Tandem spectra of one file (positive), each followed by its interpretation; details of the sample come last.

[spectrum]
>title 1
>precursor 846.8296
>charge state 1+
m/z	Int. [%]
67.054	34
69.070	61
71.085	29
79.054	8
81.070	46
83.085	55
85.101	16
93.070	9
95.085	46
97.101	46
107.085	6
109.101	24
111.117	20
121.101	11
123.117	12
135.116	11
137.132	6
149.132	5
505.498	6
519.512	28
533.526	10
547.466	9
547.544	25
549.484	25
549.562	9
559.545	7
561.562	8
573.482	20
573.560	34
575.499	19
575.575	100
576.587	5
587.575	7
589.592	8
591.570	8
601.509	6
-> Tentative composition C55H108NO4+. Another ion of the same compound would help confirm this. Elutes at 629 s. Energy setting: 32.

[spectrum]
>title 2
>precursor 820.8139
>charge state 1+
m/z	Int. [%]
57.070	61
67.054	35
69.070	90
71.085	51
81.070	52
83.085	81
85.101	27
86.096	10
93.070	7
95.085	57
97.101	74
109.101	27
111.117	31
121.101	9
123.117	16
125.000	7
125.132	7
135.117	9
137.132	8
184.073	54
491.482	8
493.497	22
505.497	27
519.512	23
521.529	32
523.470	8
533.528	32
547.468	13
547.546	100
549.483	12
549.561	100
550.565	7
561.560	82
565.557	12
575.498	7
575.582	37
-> Low-mass fragments fit 97.101 C7H13+, 83.085 C6H11+, 69.070 C5H9+. Elutes at 629 s. Energy setting: 32.

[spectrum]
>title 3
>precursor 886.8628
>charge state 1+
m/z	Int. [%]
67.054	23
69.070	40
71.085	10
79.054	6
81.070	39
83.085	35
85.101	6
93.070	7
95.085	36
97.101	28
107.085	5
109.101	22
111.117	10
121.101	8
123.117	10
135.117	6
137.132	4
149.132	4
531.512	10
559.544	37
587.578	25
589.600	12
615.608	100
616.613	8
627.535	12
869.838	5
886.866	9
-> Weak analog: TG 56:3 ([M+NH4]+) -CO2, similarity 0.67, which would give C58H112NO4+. Low-mass fragments fit 95.085 C7H11+, 81.070 C6H9+, 69.070 C5H9+. Elutes at 631 s. Energy setting: 32.

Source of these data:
Sample origin: Mus musculus
MS platform: Thermo Q Exactive HF hybrid Orbitrap
Sample: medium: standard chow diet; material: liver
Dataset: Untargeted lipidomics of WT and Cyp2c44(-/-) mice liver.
